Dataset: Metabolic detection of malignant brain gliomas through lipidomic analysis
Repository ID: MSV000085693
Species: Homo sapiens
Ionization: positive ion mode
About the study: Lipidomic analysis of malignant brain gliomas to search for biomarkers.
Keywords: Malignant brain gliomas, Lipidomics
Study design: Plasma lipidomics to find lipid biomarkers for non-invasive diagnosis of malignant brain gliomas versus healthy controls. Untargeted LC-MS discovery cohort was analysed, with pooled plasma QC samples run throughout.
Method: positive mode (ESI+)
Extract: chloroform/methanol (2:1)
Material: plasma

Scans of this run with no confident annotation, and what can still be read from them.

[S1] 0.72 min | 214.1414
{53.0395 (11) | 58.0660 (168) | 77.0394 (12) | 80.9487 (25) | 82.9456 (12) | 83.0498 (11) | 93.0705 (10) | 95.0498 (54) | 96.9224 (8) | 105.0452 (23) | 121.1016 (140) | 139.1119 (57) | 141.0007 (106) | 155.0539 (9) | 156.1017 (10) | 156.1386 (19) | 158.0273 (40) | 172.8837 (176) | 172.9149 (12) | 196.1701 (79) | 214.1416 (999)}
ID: Ion formula C9H21NNaO3+; adduct and structure open. This ion alone may not settle the call.

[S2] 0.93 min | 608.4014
{57.0707 (245) C4H9+ | 59.0611 (40) | 87.0447 (201) C4H7O2+ | 89.0604 (999) C4H9O2+ | 121.0652 (372) C8H9O+ | 131.0702 (55) C6H11O3+ | 133.0863 (587) C6H13O3+ | 147.0804 (205) C10H11O+ | 149.0968 (33) | 165.0913 (157) C10H13O2+ | 175.0973 (33) | 177.1121 (185) C8H17O4+ | 177.1277 (320) C12H17O+ | 194.1185 (47) C11H16NO2+ | 221.1538 (335) C14H21O2+ | 265.1806 (111) C16H25O3+ | 591.3762 (408) C30H55O11+ | 592.3801 (49) | 608.4000 (342) C30H58NO11+ (precursor)}
ID: Tentatively CCCCc1ccc(OCCOCCOCCOCCOCCOCCOCCOCCOCCOCCO)cc1 or a related isomer (C30H54O11, [M+NH4]+). Class: Benzene and substituted derivatives. (p = 0.52).
Ranked candidates for C30H54O11 [M+NH4]+: CCCCc1ccc(OCCOCCOCCOCCOCCOCCOCCOCCOCCOCCO)cc1 24%; CC(C)(C)c1ccc(OCCOCCOCCOCCOCCOCCOCCOCCOCCOCCO)cc1 (in silico) 9%; not listed 67%

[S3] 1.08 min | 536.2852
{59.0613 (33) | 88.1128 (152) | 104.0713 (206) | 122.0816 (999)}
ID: Low-mass fragments fit 122.0816 C4H12NO3+, 104.0713 C4H10NO2+, 88.1128 C5H14N+. Candidate ion formulas, none certain: C28H42NO9+ (score 0.19, explains 85%).

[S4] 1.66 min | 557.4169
{59.0613 (999) C2H7N2+ | 74.0972 (43) C4H12N+ | 89.0604 (139) | 102.1283 (103) C6H16N+ | 133.0862 (65) | 371.2292 (44)}
ID: Best ion formula, uncertain: C30H57N2O7+. This ion alone may not settle the call. (p = 0.81)

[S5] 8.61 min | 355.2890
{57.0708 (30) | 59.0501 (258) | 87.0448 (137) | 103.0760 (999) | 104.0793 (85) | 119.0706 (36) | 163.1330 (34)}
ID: Likely formula C17H36O6 ([M+NH4]+, ion C17H40NO6+). Class: Organooxygen compounds. What was isolated is the M+1 isotope of that ion. (p = 0.85)

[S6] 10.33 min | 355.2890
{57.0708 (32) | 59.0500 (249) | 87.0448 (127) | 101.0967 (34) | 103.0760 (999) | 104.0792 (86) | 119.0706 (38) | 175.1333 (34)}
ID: Likely formula C17H36O6 ([M+NH4]+, ion C17H40NO6+). Class: Organooxygen compounds. What was isolated is the M+1 isotope of that ion. (p = 0.85)

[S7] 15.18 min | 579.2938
{56.8915 (55) | 90.1196 (61) | 92.0841 (124) | 203.9847 (71) | 217.0945 (68) | 261.3273 (64) | 263.8687 (70) | 278.9637 (71) | 301.1419 (999) C16H22NaO4+ | 302.1431 (126) | 468.0726 (69) | 569.4222 (73)}
ID: Best ion formula, uncertain: C32H44NaO8+. (p = 0.77)
